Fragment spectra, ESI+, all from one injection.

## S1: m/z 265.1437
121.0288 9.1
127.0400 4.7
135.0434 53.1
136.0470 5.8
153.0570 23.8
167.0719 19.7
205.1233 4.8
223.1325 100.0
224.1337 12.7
C15H21O4+; most likely C15H20O4 as [M+H]+. No structure assigned. (p = 0.70). Retention time: 382 s.
Fragment ions: 121.0288 C7H5O2+ | 127.0400 C6H7O3+ | 135.0434 C8H7O2+ | 205.1233 C13H17O2+ | 223.1325 C13H19O3+

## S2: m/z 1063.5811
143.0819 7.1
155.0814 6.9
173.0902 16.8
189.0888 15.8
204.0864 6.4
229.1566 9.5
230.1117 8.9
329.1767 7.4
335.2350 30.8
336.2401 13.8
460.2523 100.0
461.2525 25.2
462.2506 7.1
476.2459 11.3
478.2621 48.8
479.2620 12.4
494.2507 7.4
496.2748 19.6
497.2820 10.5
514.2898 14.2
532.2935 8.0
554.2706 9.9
C52H91N2O16S2+; most likely C26H45NO8S as [2M+H]+. No structure assigned. Another ion of the same compound would help confirm this. (p = 0.89). Retention time: 231 s.
Fragment ions: 143.0819 C6H11N2O2+ | 155.0814 C7H11N2O2+ | 204.0864 C8H14NO5+ | 335.2350 C16H35N2O3S+ | 494.2507 C33H36NOS+

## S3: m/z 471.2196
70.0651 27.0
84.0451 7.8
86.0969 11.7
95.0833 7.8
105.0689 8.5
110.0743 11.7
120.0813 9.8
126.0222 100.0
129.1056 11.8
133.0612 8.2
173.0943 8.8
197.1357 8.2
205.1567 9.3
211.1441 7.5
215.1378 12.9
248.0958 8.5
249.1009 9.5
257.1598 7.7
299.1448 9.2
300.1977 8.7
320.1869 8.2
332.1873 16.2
By mass alone: 120.0813 C8H10N+, 86.0969 C5H12N+, 84.0451 C4H6NO+, 70.0651 C4H8N+. No formula scored well. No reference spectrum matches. Retention time: 227 s.

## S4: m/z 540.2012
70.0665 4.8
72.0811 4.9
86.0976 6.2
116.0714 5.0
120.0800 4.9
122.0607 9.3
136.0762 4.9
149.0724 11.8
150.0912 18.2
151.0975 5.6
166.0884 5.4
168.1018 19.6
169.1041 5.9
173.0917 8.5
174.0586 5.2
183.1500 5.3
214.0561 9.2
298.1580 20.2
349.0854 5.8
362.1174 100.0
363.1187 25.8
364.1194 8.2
By mass alone: 173.0917 C7H13N2O3+, 122.0607 C7H8NO+, 116.0714 C5H10NO2+. No formula scored well. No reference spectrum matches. Retention time: 213 s.

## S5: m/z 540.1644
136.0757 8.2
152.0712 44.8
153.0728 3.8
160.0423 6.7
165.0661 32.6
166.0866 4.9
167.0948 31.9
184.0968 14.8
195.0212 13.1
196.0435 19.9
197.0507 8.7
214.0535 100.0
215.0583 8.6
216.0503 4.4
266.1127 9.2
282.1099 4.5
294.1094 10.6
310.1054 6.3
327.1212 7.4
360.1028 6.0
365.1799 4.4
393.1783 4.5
By mass alone: 152.0712 C8H10NO2+, 136.0757 C8H10NO+. No formula scored well. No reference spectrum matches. Retention time: 160 s.

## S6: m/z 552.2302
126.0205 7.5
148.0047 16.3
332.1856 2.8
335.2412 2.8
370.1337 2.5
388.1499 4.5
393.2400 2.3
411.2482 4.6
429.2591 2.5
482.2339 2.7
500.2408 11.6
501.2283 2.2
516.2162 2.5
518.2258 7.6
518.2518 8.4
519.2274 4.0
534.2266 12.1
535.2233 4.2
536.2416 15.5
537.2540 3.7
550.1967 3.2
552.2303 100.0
No formula scored well. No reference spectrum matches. Retention time: 260 s.

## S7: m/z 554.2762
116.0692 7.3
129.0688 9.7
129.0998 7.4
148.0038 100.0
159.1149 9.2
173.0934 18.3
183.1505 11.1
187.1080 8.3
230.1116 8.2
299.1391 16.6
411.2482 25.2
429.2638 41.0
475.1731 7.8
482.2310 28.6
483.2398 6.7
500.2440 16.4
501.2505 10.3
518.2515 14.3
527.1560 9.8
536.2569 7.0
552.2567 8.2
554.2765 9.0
C26H45NNaO8S+; most likely C26H45NO8S as [M+Na]+. No structure assigned. (p = 0.77). Retention time: 231 s.
Fragment ions: 173.0934 C10H14NaO+ | 429.2638 C21H42NaO5S+ | 482.2310 C23H39NaO7S+• | 554.2765 C26H45NNaO8S+ precursor

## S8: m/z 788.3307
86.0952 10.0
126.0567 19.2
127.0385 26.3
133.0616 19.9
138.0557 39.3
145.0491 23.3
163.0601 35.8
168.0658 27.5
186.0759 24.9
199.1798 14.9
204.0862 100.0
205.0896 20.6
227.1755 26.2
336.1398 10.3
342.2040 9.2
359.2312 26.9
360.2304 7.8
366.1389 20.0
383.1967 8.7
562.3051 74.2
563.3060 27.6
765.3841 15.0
By mass alone: 168.0658 C8H10NO3+, 138.0557 C7H8NO2+. No formula scored well. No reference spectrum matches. Retention time: 142 s.

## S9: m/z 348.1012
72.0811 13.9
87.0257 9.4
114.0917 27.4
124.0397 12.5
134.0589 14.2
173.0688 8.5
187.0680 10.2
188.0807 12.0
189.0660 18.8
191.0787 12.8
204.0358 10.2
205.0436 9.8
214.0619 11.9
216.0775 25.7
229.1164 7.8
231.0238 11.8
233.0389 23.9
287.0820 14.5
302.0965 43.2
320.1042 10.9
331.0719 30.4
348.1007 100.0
Best ion formula, uncertain: C16H18N3O4S+. (p = 0.68). Retention time: 155 s.
Fragment ions: 72.0811 C4H10N+ | 87.0257 C4H7S+ | 114.0917 C6H12NO+ | 124.0397 C6H6NO2+ | 189.0660 C10H9N2O2+ | 204.0358 C10H8N2OS+• | 205.0436 C10H9N2OS+ | 214.0619 C11H8N3O2+ | 216.0775 C11H10N3O2+ | 233.0389 C11H9N2O2S+ | 302.0965 C15H16N3O2S+ | 348.1007 C16H18N3O4S+ precursor

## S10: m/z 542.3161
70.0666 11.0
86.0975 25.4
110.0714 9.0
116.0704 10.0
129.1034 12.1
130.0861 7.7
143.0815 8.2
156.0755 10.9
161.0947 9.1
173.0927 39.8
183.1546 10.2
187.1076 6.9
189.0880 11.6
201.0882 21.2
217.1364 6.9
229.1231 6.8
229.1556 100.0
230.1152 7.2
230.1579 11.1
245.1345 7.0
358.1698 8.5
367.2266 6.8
By mass alone: 143.0815 C6H11N2O2+, 116.0704 C5H10NO2+, 110.0714 C5H8N3+. No formula scored well. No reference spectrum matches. Retention time: 224 s.

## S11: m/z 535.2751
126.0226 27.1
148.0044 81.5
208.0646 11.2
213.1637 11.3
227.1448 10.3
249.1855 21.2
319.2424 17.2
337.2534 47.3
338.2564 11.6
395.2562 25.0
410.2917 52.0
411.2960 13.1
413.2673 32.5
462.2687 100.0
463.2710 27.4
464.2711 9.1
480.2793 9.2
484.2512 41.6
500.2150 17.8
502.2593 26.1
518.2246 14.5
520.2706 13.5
No formula scored well. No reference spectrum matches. Retention time: 276 s.

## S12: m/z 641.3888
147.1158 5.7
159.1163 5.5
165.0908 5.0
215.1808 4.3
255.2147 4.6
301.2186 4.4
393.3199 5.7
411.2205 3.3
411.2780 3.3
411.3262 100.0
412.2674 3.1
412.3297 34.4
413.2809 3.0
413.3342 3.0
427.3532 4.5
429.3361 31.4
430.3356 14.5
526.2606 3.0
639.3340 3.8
C34H57O11+; most likely C34H56O11 as [M+H]+. No structure assigned. (p = 0.89). Retention time: 354 s.
Fragment ions: 159.1163 C12H15+ | 165.0908 C10H13O2+ | 393.3199 C21H45O6+ | 411.3262 C28H43O2+ | 429.3361 C28H45O3+

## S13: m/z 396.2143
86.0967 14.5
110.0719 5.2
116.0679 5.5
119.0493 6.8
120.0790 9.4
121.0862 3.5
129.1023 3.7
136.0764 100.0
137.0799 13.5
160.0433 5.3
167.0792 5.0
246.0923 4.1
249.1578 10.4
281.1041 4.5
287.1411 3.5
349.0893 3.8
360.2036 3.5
[M+H]+ of C19H29N3O6; a weak lead is Tyr-Leu-Thr, CC(C)CC(NC(=O)C(N)Cc1ccc(O)cc1)C(=O)NC(C(=O)O)C(C)O or something close to it. (p = 0.52). Retention time: 160 s.
Fragment ions: 86.0967 C5H12N+ | 110.0719 C5H8N3+ | 119.0493 C8H7O+ | 136.0764 C8H10NO+

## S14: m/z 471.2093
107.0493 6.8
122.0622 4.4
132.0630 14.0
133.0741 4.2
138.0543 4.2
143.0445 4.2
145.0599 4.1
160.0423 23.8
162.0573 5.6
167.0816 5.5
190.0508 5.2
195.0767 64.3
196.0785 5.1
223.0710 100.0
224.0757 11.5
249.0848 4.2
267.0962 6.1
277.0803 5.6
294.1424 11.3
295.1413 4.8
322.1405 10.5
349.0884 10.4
By mass alone: 167.0816 C8H11N2O2+, 107.0493 C7H7O+. No formula scored well. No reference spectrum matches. Retention time: 121 s.

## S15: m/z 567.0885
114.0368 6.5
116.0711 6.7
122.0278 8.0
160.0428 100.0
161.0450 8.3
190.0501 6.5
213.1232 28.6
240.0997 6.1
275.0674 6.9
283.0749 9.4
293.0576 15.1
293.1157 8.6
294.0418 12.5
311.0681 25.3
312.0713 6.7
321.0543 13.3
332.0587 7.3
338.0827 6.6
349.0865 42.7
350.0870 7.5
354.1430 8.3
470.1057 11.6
By mass alone: 116.0711 C5H10NO2+. Candidate ion formulas, none certain: C27H23N2O8S2+ 0.12. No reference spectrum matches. Retention time: 139 s.

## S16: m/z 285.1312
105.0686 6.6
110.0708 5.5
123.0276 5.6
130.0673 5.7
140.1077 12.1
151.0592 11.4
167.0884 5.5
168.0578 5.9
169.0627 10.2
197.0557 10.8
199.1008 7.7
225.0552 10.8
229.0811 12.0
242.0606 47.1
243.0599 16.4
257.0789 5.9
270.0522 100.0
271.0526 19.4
By mass alone: 140.1077 C8H14NO+, 110.0708 C5H8N3+. No formula scored well. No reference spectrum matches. Retention time: 221 s.

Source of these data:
Source: Acinonyx jubatus
Acquired on: maXis
Treatment: original diet (Special Beef)
Health: healthy
Material: feces
Method: C18 positive ESI maXis
Title: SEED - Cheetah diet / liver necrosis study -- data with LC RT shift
